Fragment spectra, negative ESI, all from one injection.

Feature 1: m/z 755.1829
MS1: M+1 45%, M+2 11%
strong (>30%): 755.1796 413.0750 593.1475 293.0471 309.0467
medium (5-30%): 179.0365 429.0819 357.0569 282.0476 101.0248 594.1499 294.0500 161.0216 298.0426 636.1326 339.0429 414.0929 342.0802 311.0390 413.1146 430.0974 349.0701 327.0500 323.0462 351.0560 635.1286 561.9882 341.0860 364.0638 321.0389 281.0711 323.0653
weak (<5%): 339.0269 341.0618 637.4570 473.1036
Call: [M-H]- of C36H36O18; a weak lead is Isoorientin 2''-[p-coumaroyl-(->6)-glucoside], O=C(C=Cc1ccc(O)cc1)OCC1OC(OC2C(c3c(O)cc4oc(-c5ccc(O)c(O)c5)cc(=O)c4c3O)OC(CO)C(O)C2O)C(O)C(O)C1O or something close to it. Likely class: Flavonoids. Retention 0.3 min. Collision energy 20.
Peaks:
- 101.0248 = C4H5O3-
- 293.0471 = C17H9O5-
- 309.0467 = C10H13O11-
- 311.0390 = C13H11O9-
- 323.0462 = C7H15O14-
- 327.0500 = C17H11O7-
- 341.0860 = C15H17O9-
- 349.0701 = C20H13O6-
- 351.0560 = C12H15O12-
- 413.0750 = C17H17O12-
- 414.0929 = C21H18O9-•
- 429.0819 = C21H17O10-
- 430.0974 = C14H22O15-•
- 635.1286 = C28H27O17- loss of C8H8O
- 636.1326 = C28H28O17-•
- 755.1796 = C36H35O18- (precursor)

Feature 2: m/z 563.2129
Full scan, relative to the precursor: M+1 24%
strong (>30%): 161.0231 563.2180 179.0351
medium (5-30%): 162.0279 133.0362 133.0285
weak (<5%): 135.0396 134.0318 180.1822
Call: C28H35O12-; most likely C28H36O12 as [M-H]-. No structure assigned. A better scan would help confirm this. Retention 0.3 min. Collision energy 20.
Peaks:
- 133.0285 = C8H5O2-
- 161.0231 = C9H5O3-
- 179.0351 = C9H7O4-
- 563.2180 = C28H35O12- (precursor)

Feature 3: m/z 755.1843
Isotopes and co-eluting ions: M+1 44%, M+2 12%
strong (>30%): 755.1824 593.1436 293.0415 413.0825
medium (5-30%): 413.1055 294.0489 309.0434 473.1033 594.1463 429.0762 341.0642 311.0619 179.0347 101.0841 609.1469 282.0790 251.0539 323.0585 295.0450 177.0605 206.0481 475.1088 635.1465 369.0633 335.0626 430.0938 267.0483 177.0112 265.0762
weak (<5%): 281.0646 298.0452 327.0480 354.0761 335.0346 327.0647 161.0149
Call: Tentative composition C36H35O18-. Likely class: Flavonoids. Retention 0.3 min. Collision energy 20.
Structure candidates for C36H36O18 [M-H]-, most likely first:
- O=C(C=Cc1ccc(O)c(O)c1)OCC1OC(OC2C(c3c(O)cc4oc(-c5ccc(O)cc5)cc(=O)c4c3O)OC(CO)C(O)C2O)C(O)C(O)C1O: 10%
- Isovitexin 7-O-(6'''-caffeoyl)-glucopyranoside, O=C(C=Cc1ccc(O)c(O)c1)OCC1OC(Oc2cc3oc(-c4ccc(O)cc4)cc(=O)c3c(O)c2C2OC(CO)C(O)C(O)C2O)C(O)C(O)C1O: 5%
- none of these: 85%
Peaks:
- 179.0347 = C9H7O4-
- 281.0646 = C13H13O7-
- 311.0619 = C10H15O11-
- 327.0647 = C21H11O4-
- 335.0626 = C12H15O11-
- 341.0642 = C18H13O7-
- 369.0633 = C19H13O8-
- 413.1055 = C25H17O6-
- 429.0762 = C10H21O18-
- 475.1088 = C19H23O14-
- 593.1436 = C34H25O10- loss of C2H10O8
- 609.1469 = C27H29O16- loss of C9H6O2
- 755.1824 = C36H35O18- (precursor)

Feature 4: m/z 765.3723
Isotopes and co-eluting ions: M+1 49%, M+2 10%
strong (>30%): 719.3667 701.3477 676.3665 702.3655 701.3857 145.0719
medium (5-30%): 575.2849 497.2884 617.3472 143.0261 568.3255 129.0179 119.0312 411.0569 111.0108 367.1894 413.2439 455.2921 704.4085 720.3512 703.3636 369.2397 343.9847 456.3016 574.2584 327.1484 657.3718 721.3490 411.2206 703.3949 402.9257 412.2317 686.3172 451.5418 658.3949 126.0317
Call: Tentative composition C39H57O15-. Retention 0.3 min. Collision energy 20.

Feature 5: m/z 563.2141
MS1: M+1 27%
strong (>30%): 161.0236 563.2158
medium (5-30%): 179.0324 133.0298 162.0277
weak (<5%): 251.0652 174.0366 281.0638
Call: C28H35O12-; most likely C28H36O12 as [M-H]-. No structure assigned. A better scan would help confirm this. Retention 0.3 min. Collision energy 20.
Peaks:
- 133.0298 = C8H5O2-
- 161.0236 = C9H5O3-
- 563.2158 = C28H35O12- (precursor)

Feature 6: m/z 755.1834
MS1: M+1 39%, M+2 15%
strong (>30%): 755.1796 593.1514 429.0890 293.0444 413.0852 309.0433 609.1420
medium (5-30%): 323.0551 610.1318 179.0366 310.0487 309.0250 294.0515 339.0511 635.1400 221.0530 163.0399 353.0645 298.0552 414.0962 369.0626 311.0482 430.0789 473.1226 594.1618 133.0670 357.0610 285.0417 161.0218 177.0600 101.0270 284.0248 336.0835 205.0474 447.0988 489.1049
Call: Likely Isoorientin 2''-[p-coumaroyl-(->6)-glucoside], O=C(C=Cc1ccc(O)cc1)OCC1OC(OC2C(c3c(O)cc4oc(-c5ccc(O)c(O)c5)cc(=O)c4c3O)OC(CO)C(O)C2O)C(O)C(O)C1O or a close isomer (C36H36O18, [M-H]-). Likely class: Flavonoids. Retention 0.3 min. Collision energy 20.
Peaks:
- 163.0399 = C9H7O3-
- 285.0417 = C15H9O6-
- 293.0444 = C17H9O5-
- 294.0515 = C17H10O5-•
- 309.0250 = C13H9O9-
- 323.0551 = C18H11O6-
- 336.0835 = C16H16O8-•
- 339.0511 = C18H11O7-
- 353.0645 = C19H13O7-
- 357.0610 = C18H13O8-
- 369.0626 = C19H13O8-
- 413.0852 = C21H17O9-
- 414.0962 = C21H18O9-•
- 429.0890 = C14H21O15-
- 447.0988 = C14H23O16-
- 473.1226 = C27H21O8-
- 489.1049 = C23H21O12-
- 593.1514 = C27H29O15- loss of C9H6O3
- 594.1618 = C27H30O15-•
- 610.1318 = C30H26O14-•
- 635.1400 = C32H27O14- loss of C4H8O4
- 755.1796 = C36H35O18- (precursor)

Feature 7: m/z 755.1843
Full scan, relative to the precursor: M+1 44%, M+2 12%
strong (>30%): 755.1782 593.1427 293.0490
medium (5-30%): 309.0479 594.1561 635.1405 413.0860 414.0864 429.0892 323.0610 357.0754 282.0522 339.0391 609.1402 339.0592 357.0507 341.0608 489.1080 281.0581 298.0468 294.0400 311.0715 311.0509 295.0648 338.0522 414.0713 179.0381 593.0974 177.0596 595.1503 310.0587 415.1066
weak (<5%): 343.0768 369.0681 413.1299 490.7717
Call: Likely Isoorientin 2''-[p-coumaroyl-(->6)-glucoside], O=C(C=Cc1ccc(O)cc1)OCC1OC(OC2C(c3c(O)cc4oc(-c5ccc(O)c(O)c5)cc(=O)c4c3O)OC(CO)C(O)C2O)C(O)C(O)C1O or a close isomer (C36H36O18, [M-H]-). Likely class: Flavonoids. Retention 0.3 min. Collision energy 20.
Structure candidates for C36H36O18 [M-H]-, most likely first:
- O=C(C=Cc1ccc(O)c(O)c1)OCC1OC(OC2C(c3c(O)cc4oc(-c5ccc(O)cc5)cc(=O)c4c3O)OC(CO)C(O)C2O)C(O)C(O)C1O: 15%
- O=C(C=Cc1ccc(O)c(O)c1)OCC1OC(OC2C(c3c(O)cc(O)c4c(=O)cc(-c5ccc(O)cc5)oc34)OC(CO)C(O)C2O)C(O)C(O)C1O (in silico): 12%
- Isoorientin 2''-[p-coumaroyl-(->6)-glucoside], O=C(C=Cc1ccc(O)cc1)OCC1OC(OC2C(c3c(O)cc4oc(-c5ccc(O)c(O)c5)cc(=O)c4c3O)OC(CO)C(O)C2O)C(O)C(O)C1O: 4%
- none of these: 69%
Peaks:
- 282.0522 = C16H10O5-•
- 294.0400 = C13H10O8-•
- 295.0648 = C10H15O10-
- 298.0468 = C16H10O6-•
- 309.0479 = C10H13O11-
- 311.0715 = C21H11O3-
- 323.0610 = C11H15O11-
- 339.0391 = C7H15O15-
- 339.0592 = C11H15O12-
- 357.0507 = C7H17O16-
- 357.0754 = C22H13O5-
- 413.0860 = C21H17O9-
- 415.1066 = C14H23O14-
- 429.0892 = C14H21O15-
- 489.1080 = C16H25O17-
- 593.0974 = C29H21O14- loss of C7H14O4
- 593.1427 = C34H25O10- loss of C2H10O8
- 609.1402 = C34H25O11- loss of C2H10O7
- 635.1405 = C32H27O14- loss of C4H8O4
- 755.1782 = C36H35O18- (precursor)

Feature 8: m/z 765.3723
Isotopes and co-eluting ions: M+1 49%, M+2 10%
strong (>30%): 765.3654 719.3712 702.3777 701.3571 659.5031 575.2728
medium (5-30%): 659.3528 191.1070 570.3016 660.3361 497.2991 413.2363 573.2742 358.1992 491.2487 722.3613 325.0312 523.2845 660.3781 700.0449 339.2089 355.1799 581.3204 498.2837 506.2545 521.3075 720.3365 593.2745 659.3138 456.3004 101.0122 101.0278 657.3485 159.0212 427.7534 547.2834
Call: Tentative composition C39H57O15-. Retention 0.3 min. Collision energy 20.

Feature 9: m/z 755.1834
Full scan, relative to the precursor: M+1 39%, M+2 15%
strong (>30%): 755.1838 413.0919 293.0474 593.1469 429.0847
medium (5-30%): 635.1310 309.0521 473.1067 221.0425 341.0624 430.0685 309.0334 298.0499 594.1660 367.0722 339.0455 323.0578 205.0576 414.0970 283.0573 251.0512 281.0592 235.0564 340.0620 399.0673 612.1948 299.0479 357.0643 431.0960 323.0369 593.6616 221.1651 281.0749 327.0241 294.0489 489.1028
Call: Likely Isoorientin 2''-[p-coumaroyl-(->6)-glucoside], O=C(C=Cc1ccc(O)cc1)OCC1OC(OC2C(c3c(O)cc4oc(-c5ccc(O)c(O)c5)cc(=O)c4c3O)OC(CO)C(O)C2O)C(O)C(O)C1O or a close isomer (C36H36O18, [M-H]-). Retention 0.3 min. Collision energy 20.
Structure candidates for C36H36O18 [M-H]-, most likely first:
- O=C(C=Cc1ccc(O)c(O)c1)OCC1OC(OC2C(c3c(O)cc4oc(-c5ccc(O)cc5)cc(=O)c4c3O)OC(CO)C(O)C2O)C(O)C(O)C1O: 24%
- O=C(C=Cc1ccc(O)c(O)c1)OCC1OC(OC2C(c3c(O)cc(O)c4c(=O)cc(-c5ccc(O)cc5)oc34)OC(CO)C(O)C2O)C(O)C(O)C1O (in silico): 10%
- Isoorientin 2''-[p-coumaroyl-(->6)-glucoside], O=C(C=Cc1ccc(O)cc1)OCC1OC(OC2C(c3c(O)cc4oc(-c5ccc(O)c(O)c5)cc(=O)c4c3O)OC(CO)C(O)C2O)C(O)C(O)C1O: 5%
- none of these: 61%
Peaks:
- 293.0474 = C17H9O5-
- 298.0499 = C16H10O6-•
- 323.0578 = C18H11O6-
- 367.0722 = C9H19O15-
- 413.0919 = C14H21O14-
- 429.0847 = C21H17O10-
- 430.0685 = C24H14O8-•
- 431.0960 = C21H19O10-
- 473.1067 = C23H21O11-
- 489.1028 = C23H21O12-
- 755.1838 = C36H35O18- (precursor)

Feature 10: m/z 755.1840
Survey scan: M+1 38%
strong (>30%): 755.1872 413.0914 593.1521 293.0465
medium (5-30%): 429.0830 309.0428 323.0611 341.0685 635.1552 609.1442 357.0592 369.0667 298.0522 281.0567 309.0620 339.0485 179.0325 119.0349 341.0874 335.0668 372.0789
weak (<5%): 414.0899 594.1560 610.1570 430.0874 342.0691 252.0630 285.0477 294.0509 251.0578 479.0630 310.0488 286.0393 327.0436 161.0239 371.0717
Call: [M-H]- of C36H36O18; a weak lead is O=C(C=Cc1ccc(O)c(O)c1)OCC1OC(OC2C(c3c(O)cc4oc(-c5ccc(O)cc5)cc(=O)c4c3O)OC(CO)C(O)C2O)C(O)C(O)C1O or something close to it. Retention 0.3 min. Collision energy 20.
Structure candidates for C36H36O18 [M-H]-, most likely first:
- O=C(C=Cc1ccc(O)c(O)c1)OCC1OC(OC2C(c3c(O)cc4oc(-c5ccc(O)cc5)cc(=O)c4c3O)OC(CO)C(O)C2O)C(O)C(O)C1O: 11%
- O=C(C=Cc1ccc(O)c(O)c1)OCC1OC(OC2C(c3c(O)cc(O)c4c(=O)cc(-c5ccc(O)cc5)oc34)OC(CO)C(O)C2O)C(O)C(O)C1O (in silico): 8%
- none of these: 81%
Peaks:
- 119.0349 = C4H7O4-
- 161.0239 = C9H5O3-
- 285.0477 = C8H13O11-
- 293.0465 = C17H9O5-
- 309.0620 = C14H13O8-
- 323.0611 = C11H15O11-
- 339.0485 = C18H11O7-
- 341.0685 = C18H13O7-
- 341.0874 = C15H17O9-
- 357.0592 = C18H13O8-
- 369.0667 = C12H17O13-
- 413.0914 = C14H21O14-
- 429.0830 = C21H17O10-
- 479.0630 = C24H15O11-
- 593.1521 = C27H29O15- loss of C9H6O3
- 755.1872 = C36H35O18- (precursor)

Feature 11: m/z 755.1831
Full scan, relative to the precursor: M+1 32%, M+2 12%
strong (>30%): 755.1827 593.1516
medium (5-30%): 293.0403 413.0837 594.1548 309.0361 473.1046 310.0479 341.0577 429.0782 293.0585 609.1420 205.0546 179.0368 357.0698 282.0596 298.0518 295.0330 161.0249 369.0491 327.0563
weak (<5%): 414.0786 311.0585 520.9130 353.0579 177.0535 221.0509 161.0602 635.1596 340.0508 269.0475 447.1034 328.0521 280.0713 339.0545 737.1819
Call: C36H35O18-; most likely C36H36O18 as [M-H]-. No structure assigned. Likely class: Flavonoids. Retention 0.3 min. Collision energy 20.
Peaks:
- 161.0249 = C9H5O3-
- 161.0602 = C10H9O2-
- 310.0479 = C17H10O6-•
- 327.0563 = C10H15O12-
- 339.0545 = C11H15O12-
- 341.0577 = C7H17O15-
- 353.0579 = C8H17O15-
- 414.0786 = C17H18O12-•
- 593.1516 = C27H29O15- loss of C9H6O3
- 635.1596 = C29H31O16- loss of C7H4O2
- 755.1827 = C36H35O18- (precursor)

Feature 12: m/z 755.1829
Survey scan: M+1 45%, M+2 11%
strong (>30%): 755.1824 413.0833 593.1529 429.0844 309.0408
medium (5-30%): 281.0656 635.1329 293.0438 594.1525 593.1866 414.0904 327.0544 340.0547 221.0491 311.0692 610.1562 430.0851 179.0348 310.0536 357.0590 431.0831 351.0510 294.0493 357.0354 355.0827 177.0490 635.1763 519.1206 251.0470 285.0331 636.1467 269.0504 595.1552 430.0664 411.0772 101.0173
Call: [M-H]- of C36H36O18; a weak lead is Isoorientin 2''-[p-coumaroyl-(->6)-glucoside], O=C(C=Cc1ccc(O)cc1)OCC1OC(OC2C(c3c(O)cc4oc(-c5ccc(O)c(O)c5)cc(=O)c4c3O)OC(CO)C(O)C2O)C(O)C(O)C1O or something close to it. Likely class: Flavonoids. Retention 0.3 min. Collision energy 20.
Structure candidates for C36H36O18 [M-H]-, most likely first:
- O=C(C=Cc1ccc(O)c(O)c1)OCC1OC(OC2C(c3c(O)cc4oc(-c5ccc(O)cc5)cc(=O)c4c3O)OC(CO)C(O)C2O)C(O)C(O)C1O: 8%
- Isoorientin 2''-[p-coumaroyl-(->6)-glucoside], O=C(C=Cc1ccc(O)cc1)OCC1OC(OC2C(c3c(O)cc4oc(-c5ccc(O)c(O)c5)cc(=O)c4c3O)OC(CO)C(O)C2O)C(O)C(O)C1O: 4%
- none of these: 88%
Peaks:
- 179.0348 = C9H7O4-
- 269.0504 = C8H13O10-
- 281.0656 = C13H13O7-
- 293.0438 = C17H9O5-
- 309.0408 = C17H9O6-
- 310.0536 = C10H14O11-•
- 311.0692 = C21H11O3-
- 327.0544 = C10H15O12-
- 351.0510 = C19H11O7-
- 355.0827 = C19H15O7-
- 357.0590 = C18H13O8-
- 411.0772 = C14H19O14-
- 429.0844 = C21H17O10-
- 431.0831 = C17H19O13-
- 593.1529 = C27H29O15- loss of C9H6O3
- 594.1525 = C34H26O10-•
- 610.1562 = C27H30O16-•
- 635.1763 = C33H31O13- loss of C3H4O5
- 636.1467 = C32H28O14-•
- 755.1824 = C36H35O18- (precursor)

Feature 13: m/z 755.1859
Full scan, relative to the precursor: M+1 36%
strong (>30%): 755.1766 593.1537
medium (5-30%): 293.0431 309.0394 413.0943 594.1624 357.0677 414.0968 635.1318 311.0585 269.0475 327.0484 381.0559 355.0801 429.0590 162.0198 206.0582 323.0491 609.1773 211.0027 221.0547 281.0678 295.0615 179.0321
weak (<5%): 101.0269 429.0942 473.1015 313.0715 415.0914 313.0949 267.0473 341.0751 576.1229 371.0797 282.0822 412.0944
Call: Tentative composition C36H35O18-. Retention 0.3 min. Collision energy 20.
Peaks:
- 206.0582 = C11H10O4-•
- 281.0678 = C13H13O7-
- 295.0615 = C17H11O5-
- 309.0394 = C17H9O6-
- 313.0715 = C17H13O6-
- 313.0949 = C14H17O8-
- 327.0484 = C17H11O7-
- 355.0801 = C19H15O7-
- 357.0677 = C11H17O13-
- 371.0797 = C19H15O8-
- 414.0968 = C21H18O9-•
- 429.0590 = C24H13O8-
- 593.1537 = C27H29O15- loss of C9H6O3
- 594.1624 = C27H30O15-•
- 609.1773 = C35H29O10- loss of CH6O8
- 755.1766 = C36H35O18- (precursor)

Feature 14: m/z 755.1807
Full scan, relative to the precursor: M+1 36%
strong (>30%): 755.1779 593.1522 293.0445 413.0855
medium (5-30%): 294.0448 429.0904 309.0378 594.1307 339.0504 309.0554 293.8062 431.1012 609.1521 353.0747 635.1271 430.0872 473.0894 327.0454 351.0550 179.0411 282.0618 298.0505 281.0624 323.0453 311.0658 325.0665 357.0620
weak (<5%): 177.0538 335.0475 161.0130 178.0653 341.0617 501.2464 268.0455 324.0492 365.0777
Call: Tentative composition C36H35O18-. Retention 0.3 min. Collision energy 20.
Peaks:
- 293.0445 = C17H9O5-
- 323.0453 = C7H15O14-
- 339.0504 = C18H11O7-
- 351.0550 = C12H15O12-
- 353.0747 = C12H17O12-
- 357.0620 = C18H13O8-
- 413.0855 = C21H17O9-
- 429.0904 = C14H21O15-
- 430.0872 = C21H18O10-•
- 473.0894 = C26H17O9-
- 593.1522 = C27H29O15- loss of C9H6O3
- 635.1271 = C28H27O17- loss of C8H8O
- 755.1779 = C36H35O18- (precursor)

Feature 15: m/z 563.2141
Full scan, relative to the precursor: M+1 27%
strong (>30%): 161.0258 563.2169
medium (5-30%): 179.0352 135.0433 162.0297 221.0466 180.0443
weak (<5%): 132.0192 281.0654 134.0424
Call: The ion is C28H35O12-. A better scan would help confirm this. Retention 0.2 min. Collision energy 20.

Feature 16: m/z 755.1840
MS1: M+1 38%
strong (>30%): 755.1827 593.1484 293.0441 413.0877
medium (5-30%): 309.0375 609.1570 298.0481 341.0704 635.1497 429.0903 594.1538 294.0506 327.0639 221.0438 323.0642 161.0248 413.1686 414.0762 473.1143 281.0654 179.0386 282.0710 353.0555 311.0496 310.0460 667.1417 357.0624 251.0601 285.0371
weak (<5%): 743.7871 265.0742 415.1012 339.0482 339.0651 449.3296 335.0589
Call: [M-H]- of C36H36O18; a weak lead is O=C(C=Cc1ccc(O)c(O)c1)OCC1OC(OC2C(c3c(O)cc4oc(-c5ccc(O)cc5)cc(=O)c4c3O)OC(CO)C(O)C2O)C(O)C(O)C1O or something close to it. Retention 0.3 min. Collision energy 20.
Structure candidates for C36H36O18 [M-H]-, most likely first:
- O=C(C=Cc1ccc(O)c(O)c1)OCC1OC(OC2C(c3c(O)cc4oc(-c5ccc(O)cc5)cc(=O)c4c3O)OC(CO)C(O)C2O)C(O)C(O)C1O: 19%
- O=C(C=Cc1ccc(O)c(O)c1)OCC1OC(OC2C(c3c(O)cc(O)c4c(=O)cc(-c5ccc(O)cc5)oc34)OC(CO)C(O)C2O)C(O)C(O)C1O (in silico): 7%
- none of these: 74%
Peaks:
- 161.0248 = C9H5O3-
- 221.0438 = C11H9O5-
- 281.0654 = C13H13O7-
- 293.0441 = C17H9O5-
- 298.0481 = C16H10O6-•
- 323.0642 = C11H15O11-
- 327.0639 = C21H11O4-
- 341.0704 = C11H17O12-
- 353.0555 = C8H17O15-
- 357.0624 = C18H13O8-
- 413.0877 = C21H17O9-
- 414.0762 = C24H14O7-•
- 415.1012 = C21H19O9-
- 429.0903 = C14H21O15-
- 473.1143 = C16H25O16-
- 609.1570 = C31H29O13- loss of C5H6O5
- 755.1827 = C36H35O18- (precursor)

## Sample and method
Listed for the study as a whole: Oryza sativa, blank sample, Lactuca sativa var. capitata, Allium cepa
Acquired on: Waters Xevo G2 Q-Tof
Sample: tissue: leaf, stem; cultivar: Lennon; growth med: soil (promix and vermiculite); organism: Cucumis melo var. cantalupo
Project: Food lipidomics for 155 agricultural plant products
